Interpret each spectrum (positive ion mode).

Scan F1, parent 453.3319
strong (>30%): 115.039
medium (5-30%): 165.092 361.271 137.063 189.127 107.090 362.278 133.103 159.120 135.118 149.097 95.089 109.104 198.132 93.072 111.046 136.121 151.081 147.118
Fragments with one fitting formula: 147.118 C11H15+, 135.118 C10H15+, 133.103 C10H13+. Retention time: 416 s.

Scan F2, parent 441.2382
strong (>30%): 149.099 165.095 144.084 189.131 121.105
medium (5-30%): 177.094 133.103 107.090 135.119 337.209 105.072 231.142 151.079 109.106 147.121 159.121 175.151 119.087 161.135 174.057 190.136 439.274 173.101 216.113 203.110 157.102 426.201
Fragments with one fitting formula: 157.102 C12H13+, 119.087 C9H11+. Retention time: 419 s.

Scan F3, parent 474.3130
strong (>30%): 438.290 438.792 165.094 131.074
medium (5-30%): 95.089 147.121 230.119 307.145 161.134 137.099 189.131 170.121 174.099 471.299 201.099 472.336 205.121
Neutral losses: 2 H2O to 438.290. Fragments with one fitting formula: 161.134 C12H17+. Retention time: 428 s.

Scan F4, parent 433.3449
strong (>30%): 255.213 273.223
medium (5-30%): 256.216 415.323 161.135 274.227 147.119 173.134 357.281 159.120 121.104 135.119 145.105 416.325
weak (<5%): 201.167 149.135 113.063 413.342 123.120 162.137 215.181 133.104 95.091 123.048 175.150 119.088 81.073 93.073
Ranked ion formulas (unconfirmed): C26H45N2O3+ (score 0.35, explains 54%). Fragments with one fitting formula: 173.134 C13H17+. Retention time: 431 s.

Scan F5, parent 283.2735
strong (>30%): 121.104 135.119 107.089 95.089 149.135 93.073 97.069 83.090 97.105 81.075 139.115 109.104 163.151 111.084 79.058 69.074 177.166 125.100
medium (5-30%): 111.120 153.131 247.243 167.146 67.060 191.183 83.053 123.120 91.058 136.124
No annotation. Retention time: 436 s.

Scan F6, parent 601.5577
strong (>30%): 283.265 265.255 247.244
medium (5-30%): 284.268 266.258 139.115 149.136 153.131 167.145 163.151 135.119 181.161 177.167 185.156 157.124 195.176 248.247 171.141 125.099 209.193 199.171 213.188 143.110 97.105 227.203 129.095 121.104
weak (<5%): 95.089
Ranked ion formulas (unconfirmed): C40H73O3+ (score 0.68, explains 54%). If right, neutral C40H72O3, [M+H]+. Assuming C40H73O3+: fragments: 283.265 C18H35O2+, 265.255 C18H33O+, 247.244 C18H31+, 227.203 C14H27O2+, 213.188 C13H25O2+, 209.193 C14H25O+, 199.171 C12H23O2+, 195.176 C13H23O+, 185.156 C11H21O2+, 181.161 C12H21O+, 167.145 C11H19O+, 157.124 C9H17O2+. Retention time: 437 s.

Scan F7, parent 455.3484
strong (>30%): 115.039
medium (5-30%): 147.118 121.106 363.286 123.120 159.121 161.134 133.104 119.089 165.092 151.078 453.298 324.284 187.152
Fragments with one fitting formula: 161.134 C12H17+, 147.118 C11H15+. Retention time: 440 s.

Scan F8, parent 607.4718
strong (>30%): 337.237
medium (5-30%): 338.238 293.209 [C16H30NaO3+] 165.094 605.371 131.074 605.877
weak (<5%): 339.239 306.075 177.128 117.093 605.439 207.104 103.078 189.116 263.162 569.365 163.081 319.206 279.233 175.137 569.869
A weak lead: FA 18:3 methyl ester, C19H32O2, [2M+Na]+. Another ion of the same compound would help confirm this. Retention time: 450 s.

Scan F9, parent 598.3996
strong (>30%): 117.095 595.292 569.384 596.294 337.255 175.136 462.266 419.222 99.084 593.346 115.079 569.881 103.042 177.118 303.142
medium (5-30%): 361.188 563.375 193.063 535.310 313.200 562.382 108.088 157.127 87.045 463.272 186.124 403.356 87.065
Neutral losses: 2 H2O to 562.382. Fragments with one fitting formula: 87.045 C4H7O2+. Retention time: 454 s.

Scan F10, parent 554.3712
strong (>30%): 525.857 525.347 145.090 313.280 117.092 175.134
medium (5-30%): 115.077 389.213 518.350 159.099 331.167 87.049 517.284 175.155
Neutral losses: 2 H2O to 518.350. Fragments with one fitting formula: 115.077 C6H11O2+. Retention time: 459 s.

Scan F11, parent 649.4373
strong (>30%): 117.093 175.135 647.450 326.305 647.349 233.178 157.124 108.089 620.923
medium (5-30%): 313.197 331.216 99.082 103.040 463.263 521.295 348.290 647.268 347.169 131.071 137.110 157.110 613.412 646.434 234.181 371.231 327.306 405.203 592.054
Fragments with one fitting formula: 157.124 C9H17O2+, 103.040 C4H7O3+, 99.082 C6H11O+. Retention time: 466 s.

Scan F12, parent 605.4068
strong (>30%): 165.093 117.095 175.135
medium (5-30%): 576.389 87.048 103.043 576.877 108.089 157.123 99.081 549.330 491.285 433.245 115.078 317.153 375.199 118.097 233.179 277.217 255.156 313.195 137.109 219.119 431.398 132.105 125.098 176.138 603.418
Fragments with one fitting formula: 137.109 C8H13N2+, 125.098 C8H13O+. Retention time: 468 s.

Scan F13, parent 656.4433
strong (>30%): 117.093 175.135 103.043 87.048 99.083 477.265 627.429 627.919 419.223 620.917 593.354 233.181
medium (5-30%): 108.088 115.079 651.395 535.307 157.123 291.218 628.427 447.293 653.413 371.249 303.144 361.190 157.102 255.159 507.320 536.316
Fragments with one fitting formula: 157.102 C12H13+, 117.093 C6H13O2+. Retention time: 480 s.

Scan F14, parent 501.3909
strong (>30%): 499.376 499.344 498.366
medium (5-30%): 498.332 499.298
Tentative composition C30H54NaO4+. Another ion of the same compound would help confirm this. Retention time: 483 s.

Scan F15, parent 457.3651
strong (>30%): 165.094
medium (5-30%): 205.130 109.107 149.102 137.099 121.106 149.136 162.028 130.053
Tentative composition C30H49O3+. A better scan would help confirm this. Some main peaks are unassigned, so the spectrum may be mixed. Retention time: 485 s.

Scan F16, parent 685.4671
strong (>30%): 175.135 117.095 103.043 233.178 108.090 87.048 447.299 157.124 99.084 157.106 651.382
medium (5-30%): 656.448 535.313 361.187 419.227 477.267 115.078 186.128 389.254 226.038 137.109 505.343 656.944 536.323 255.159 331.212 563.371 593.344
Fragments with one fitting formula: 157.124 C9H17O2+, 137.109 C8H13N2+. Retention time: 491 s.

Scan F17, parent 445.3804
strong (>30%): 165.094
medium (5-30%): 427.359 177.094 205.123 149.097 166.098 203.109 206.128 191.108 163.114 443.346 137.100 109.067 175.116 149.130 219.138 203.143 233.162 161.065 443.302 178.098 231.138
Ranked ion formulas (unconfirmed): C28H49N2O2+ (score 0.41, explains 58%). Retention time: 499 s.

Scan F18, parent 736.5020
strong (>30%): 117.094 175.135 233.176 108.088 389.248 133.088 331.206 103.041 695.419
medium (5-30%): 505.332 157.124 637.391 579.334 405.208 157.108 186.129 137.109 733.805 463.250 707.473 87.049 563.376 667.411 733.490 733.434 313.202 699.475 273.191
Fragments with one fitting formula: 157.124 C9H17O2+, 137.109 C8H13N2+. Retention time: 501 s.

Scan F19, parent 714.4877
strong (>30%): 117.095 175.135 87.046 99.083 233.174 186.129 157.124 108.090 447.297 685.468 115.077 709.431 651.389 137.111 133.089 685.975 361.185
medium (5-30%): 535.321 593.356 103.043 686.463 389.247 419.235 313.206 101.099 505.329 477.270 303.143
Fragments with one fitting formula: 157.124 C9H17O2+, 115.077 C6H11O2+. Retention time: 502 s.

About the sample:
Sample origin: Mus musculus
Acquired on: impact
Study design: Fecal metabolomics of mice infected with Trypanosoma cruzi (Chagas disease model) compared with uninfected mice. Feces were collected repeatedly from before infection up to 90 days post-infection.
Run details: material: feces; health: healthy; latitude and longitude as deposited: 32.84 N, 117.26 W; extract: 50% methanol; treatment: uninfected control; time: day 64 post-infection; infection phase: post; method: LC-MS C18 positive ESI, maXis Impact
